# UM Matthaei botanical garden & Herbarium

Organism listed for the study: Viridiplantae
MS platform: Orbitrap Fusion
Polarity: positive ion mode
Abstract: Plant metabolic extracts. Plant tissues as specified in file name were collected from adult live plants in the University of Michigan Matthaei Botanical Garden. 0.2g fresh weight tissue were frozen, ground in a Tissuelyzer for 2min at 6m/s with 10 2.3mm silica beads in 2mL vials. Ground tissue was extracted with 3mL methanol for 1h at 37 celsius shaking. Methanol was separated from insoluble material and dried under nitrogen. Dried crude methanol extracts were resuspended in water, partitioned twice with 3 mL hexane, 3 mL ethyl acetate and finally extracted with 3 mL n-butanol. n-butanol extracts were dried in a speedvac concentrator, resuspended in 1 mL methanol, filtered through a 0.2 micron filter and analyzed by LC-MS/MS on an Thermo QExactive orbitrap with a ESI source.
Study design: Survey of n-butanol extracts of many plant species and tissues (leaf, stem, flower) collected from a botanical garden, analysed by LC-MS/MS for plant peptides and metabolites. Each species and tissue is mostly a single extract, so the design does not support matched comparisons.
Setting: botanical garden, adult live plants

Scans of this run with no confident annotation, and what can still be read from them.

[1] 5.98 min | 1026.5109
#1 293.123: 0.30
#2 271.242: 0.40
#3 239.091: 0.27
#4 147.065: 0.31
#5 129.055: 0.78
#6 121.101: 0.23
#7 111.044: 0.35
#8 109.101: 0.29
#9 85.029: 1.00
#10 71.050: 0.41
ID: [M+NH4]+ of C47H76O23; a weak lead is C=CC(C)(CCC=C(C)CCC=C(C)CCC=C(C)COC1OC(COC(=O)CC(=O)O)C(OC2OC(C)C(O)C(O)C2O)C(O)C1O)OC1OC(CO)C(OC2OC(C)C(O)C(O)C2O)C(O)C1O or something close to it. Class: Prenol lipids. Confidence 0.52.
Peaks: 71.050 = C4H7O+ | 85.029 = C4H5O2+ | 109.101 = C8H13+ | 111.044 = C6H7O2+ | 121.101 = C9H13+ | 129.055 = C6H9O3+ | 147.065 = C6H11O4+ | 239.091 = C12H15O5+ | 271.242 = C20H31+ | 293.123 = C12H21O8+
Possible structures for C47H76O23 [M+NH4]+ (probability): C=CC(C)(CCC=C(C)CCC=C(C)CCC=C(C)COC1OC(COC(=O)CC(=O)O)C(OC2OC(C)C(O)C(O)C2O)C(O)C1O)OC1OC(CO)C(OC2OC(C)C(O)C(O)C2O)C(O)C1O (0.40) | Nicotianoside IV, C=CC(C)(CCC=C(C)CCC=C(C)CCC=C(C)COC1OC(CO)C(OC2OC(C)C(O)C(O)C2O)C(O)C1O)OC1OC(COC(=O)CC(=O)O)C(OC2OC(C)C(O)C(O)C2O)C(O)C1O (0.14) | other (0.46)

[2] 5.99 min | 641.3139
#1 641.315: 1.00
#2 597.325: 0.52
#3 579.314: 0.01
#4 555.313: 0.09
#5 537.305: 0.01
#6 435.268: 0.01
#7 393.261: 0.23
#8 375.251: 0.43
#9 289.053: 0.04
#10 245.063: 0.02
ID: C30H50NaO13+; most likely C30H50O13 as [M+Na]+. No structure assigned. Confidence 0.79.
Peaks: 289.053 = C9H14NaO9+ | 375.251 = C21H36NaO4+ | 393.261 = C21H38NaO5+ | 555.313 = C27H48NaO10+ loss of C3H2O3 | 597.325 = C29H50NaO11+ loss of CO2 | 641.315 = precursor

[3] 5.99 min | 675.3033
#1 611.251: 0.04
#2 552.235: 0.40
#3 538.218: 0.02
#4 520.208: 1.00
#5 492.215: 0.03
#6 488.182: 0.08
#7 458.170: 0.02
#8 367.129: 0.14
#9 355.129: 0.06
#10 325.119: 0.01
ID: C36H43N4O9+; most likely C36H42N4O9 as [M+H]+. No structure assigned. Class: Tetrapyrroles and derivatives. Confidence 0.85.
Peaks: 355.129 = C19H19N2O5+ | 367.129 = C20H19N2O5+ | 488.182 = C27H26N3O6+ loss of C9H17NO3 | 520.208 = C28H30N3O7+ loss of C8H13NO2 | 552.235 = C29H34N3O8+ loss of C7H9NO | 611.251 = C34H35N4O7+ loss of C2H8O2

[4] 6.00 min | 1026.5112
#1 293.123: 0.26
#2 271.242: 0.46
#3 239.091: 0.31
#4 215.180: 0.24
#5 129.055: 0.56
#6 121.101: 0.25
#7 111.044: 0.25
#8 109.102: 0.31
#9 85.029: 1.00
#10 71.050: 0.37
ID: [M+NH4]+ of C47H76O23; a weak lead is C=CC(C)(CCC=C(C)CCC=C(C)CCC=C(C)COC1OC(COC(=O)CC(=O)O)C(OC2OC(C)C(O)C(O)C2O)C(O)C1O)OC1OC(CO)C(OC2OC(C)C(O)C(O)C2O)C(O)C1O or something close to it. Class: Prenol lipids. Confidence 0.52.
Peaks: 71.050 = C4H7O+ | 85.029 = C4H5O2+ | 109.102 = C8H13+ | 111.044 = C6H7O2+ | 121.101 = C9H13+ | 129.055 = C6H9O3+ | 215.180 = C16H23+ | 239.091 = C12H15O5+ | 271.242 = C20H31+ | 293.123 = C12H21O8+
Possible structures for C47H76O23 [M+NH4]+ (probability): C=CC(C)(CCC=C(C)CCC=C(C)CCC=C(C)COC1OC(COC(=O)CC(=O)O)C(OC2OC(C)C(O)C(O)C2O)C(O)C1O)OC1OC(CO)C(OC2OC(C)C(O)C(O)C2O)C(O)C1O (0.40) | Nicotianoside IV, C=CC(C)(CCC=C(C)CCC=C(C)CCC=C(C)COC1OC(CO)C(OC2OC(C)C(O)C(O)C2O)C(O)C1O)OC1OC(COC(=O)CC(=O)O)C(OC2OC(C)C(O)C(O)C2O)C(O)C1O (0.14) | other (0.46)

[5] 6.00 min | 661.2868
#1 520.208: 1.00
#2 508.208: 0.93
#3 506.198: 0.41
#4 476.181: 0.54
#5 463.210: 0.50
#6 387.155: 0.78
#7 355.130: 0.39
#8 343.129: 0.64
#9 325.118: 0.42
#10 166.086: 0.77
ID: C35H41N4O9+; most likely C35H40N4O9 as [M+H]+. No structure assigned. Class: Tetrapyrroles and derivatives. Confidence 0.84.
Peaks: 166.086 = C9H12NO2+ | 325.118 = C18H17N2O4+ | 343.129 = C18H19N2O5+ | 355.130 = C19H19N2O5+ | 387.155 = C20H23N2O6+ | 463.210 = C26H29N3O5+• | 476.181 = C26H26N3O6+ loss of C9H15NO3 | 506.198 = C32H28NO5+ loss of C3H13N3O4 | 508.208 = C27H30N3O7+ loss of C8H11NO2 | 520.208 = C28H30N3O7+ loss of C7H11NO2

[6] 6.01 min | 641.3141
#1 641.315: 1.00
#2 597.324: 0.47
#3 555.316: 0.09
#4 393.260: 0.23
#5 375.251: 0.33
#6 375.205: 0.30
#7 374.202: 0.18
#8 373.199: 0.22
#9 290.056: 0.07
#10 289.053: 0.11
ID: C30H50NaO13+; most likely C30H50O13 as [M+Na]+. No structure assigned. A better scan would help confirm this. Confidence 0.74.
Peaks: 289.053 = C9H14NaO9+ | 373.199 = C20H30NaO5+ | 375.251 = C21H36NaO4+ | 555.316 = C27H48NaO10+ loss of C3H2O3 | 597.324 = C29H50NaO11+ loss of CO2 | 641.315 = precursor

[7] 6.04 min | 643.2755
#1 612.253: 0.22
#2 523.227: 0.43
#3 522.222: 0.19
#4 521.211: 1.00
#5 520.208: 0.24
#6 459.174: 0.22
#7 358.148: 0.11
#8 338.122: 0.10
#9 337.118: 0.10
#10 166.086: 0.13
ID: Ion formula probably C35H39N4O8+. A better scan would help confirm this.

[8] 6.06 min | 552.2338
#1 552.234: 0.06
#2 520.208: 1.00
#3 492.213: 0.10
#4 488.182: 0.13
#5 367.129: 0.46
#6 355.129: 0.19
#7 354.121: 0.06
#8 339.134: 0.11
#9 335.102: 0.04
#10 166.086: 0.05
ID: C29H34N3O8+; most likely C29H33N3O8 as [M+H]+. No structure assigned. Class: Tetrapyrroles and derivatives. Confidence 0.74.
Peaks: 166.086 = C9H12NO2+ | 339.134 = C19H19N2O4+ | 355.129 = C19H19N2O5+ loss of C10H15NO3 | 367.129 = C20H19N2O5+ loss of C9H15NO3 | 488.182 = C27H26N3O6+ loss of C2H8O2 | 492.213 = C27H30N3O6+ loss of C2H4O2 | 520.208 = C28H30N3O7+ loss of CH4O | 552.234 = precursor

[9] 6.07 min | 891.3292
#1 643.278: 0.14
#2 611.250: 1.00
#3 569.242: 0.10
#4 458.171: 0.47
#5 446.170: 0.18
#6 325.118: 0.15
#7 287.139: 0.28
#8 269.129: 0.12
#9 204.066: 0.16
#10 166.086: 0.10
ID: Likely Ep-PxB-4, C=CC1=C(C)C(=Cc2[nH]c(C3c4[nH]c(Cc5[nH]c(C=O)c(C)c5CCOC5OC(COC(=O)CC(=O)O)C(O)C(O)C5O)c(C)c4C(=O)C3C(=O)OC)c(CCC(=O)O)c2C)NC1=O or a close isomer (C44H50N4O16, [M+H]+). Class: Tetrapyrroles and derivatives. Confidence 0.81.
Peaks: 166.086 = C9H12NO2+ | 204.066 = C11H10NO3+ | 269.129 = C16H17N2O2+ | 287.139 = C16H19N2O3+ | 325.118 = C18H17N2O4+ | 446.170 = C25H24N3O5+ | 458.171 = C26H24N3O5+
Possible structures for C44H50N4O16 [M+H]+ (probability): Ep-PxB-4, C=CC1=C(C)C(=Cc2[nH]c(C3c4[nH]c(Cc5[nH]c(C=O)c(C)c5CCOC5OC(COC(=O)CC(=O)O)C(O)C(O)C5O)c(C)c4C(=O)C3C(=O)OC)c(CCC(=O)O)c2C)NC1=O (0.81) | other (0.19)

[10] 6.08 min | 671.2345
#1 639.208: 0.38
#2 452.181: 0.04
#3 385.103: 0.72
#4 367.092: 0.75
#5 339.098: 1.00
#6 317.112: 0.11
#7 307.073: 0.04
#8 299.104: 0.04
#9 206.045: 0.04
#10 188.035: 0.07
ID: Ion formula probably C35H35N4O10+. Confidence 0.70.
Peaks: 188.035 = C10H6NO3+ | 317.112 = C13H19NO8+• | 339.098 = C18H15N2O5+ | 367.092 = C19H15N2O6+ | 385.103 = C19H17N2O7+ | 639.208 = C34H31N4O9+ loss of CH4O

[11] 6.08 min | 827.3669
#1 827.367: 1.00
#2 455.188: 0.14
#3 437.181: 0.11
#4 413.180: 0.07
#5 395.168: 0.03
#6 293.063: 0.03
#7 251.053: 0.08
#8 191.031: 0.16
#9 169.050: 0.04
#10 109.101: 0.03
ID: C38H60NaO18+; most likely C38H60O18 as [M+Na]+. No structure assigned. Confidence 0.85.
Peaks: 109.101 = C8H13+ | 169.050 = C8H9O4+ | 191.031 = C8H8NaO4+ | 251.053 = C10H12NaO6+ | 293.063 = C12H14NaO7+ | 395.168 = C18H28NaO8+ | 413.180 = C18H30NaO9+ | 437.181 = C22H29O9+ | 455.188 = C20H32NaO10+ | 827.367 = precursor

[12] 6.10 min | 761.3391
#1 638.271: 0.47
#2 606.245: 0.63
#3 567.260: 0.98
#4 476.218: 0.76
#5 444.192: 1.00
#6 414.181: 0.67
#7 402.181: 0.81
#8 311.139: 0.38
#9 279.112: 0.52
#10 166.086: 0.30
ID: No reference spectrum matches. No confident formula.

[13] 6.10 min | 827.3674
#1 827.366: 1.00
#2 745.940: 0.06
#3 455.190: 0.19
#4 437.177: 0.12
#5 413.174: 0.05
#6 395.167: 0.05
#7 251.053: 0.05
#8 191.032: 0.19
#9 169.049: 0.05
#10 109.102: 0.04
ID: C38H60NaO18+; most likely C38H60O18 as [M+Na]+. No structure assigned. Confidence 0.83.
Peaks: 109.102 = C8H13+ | 169.049 = C8H9O4+ | 191.032 = C8H8NaO4+ | 251.053 = C10H12NaO6+ | 395.167 = C18H28NaO8+ | 437.177 = C29H25O4+ | 455.190 = C20H32NaO10+ | 827.366 = precursor

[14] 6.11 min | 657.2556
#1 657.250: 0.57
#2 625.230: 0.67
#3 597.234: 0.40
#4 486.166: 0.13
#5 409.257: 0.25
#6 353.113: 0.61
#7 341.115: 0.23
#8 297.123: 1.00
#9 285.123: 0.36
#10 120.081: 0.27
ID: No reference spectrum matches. No confident formula. Losses from the precursor: CH4O to 625.230, C2H4O2 to 597.234. Low-mass fragments fit 120.081 C8H10N+.

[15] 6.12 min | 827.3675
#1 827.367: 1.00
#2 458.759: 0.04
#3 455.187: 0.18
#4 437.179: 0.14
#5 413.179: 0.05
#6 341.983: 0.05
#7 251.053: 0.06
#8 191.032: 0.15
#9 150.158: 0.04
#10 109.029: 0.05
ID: C38H60NaO18+; most likely C38H60O18 as [M+Na]+. No structure assigned. Confidence 0.82.
Peaks: 109.029 = C6H5O2+ | 191.032 = C8H8NaO4+ | 251.053 = C10H12NaO6+ | 341.983 = C10H7NaO12+• | 413.179 = C18H30NaO9+ | 437.179 = C20H30NaO9+ | 827.367 = precursor
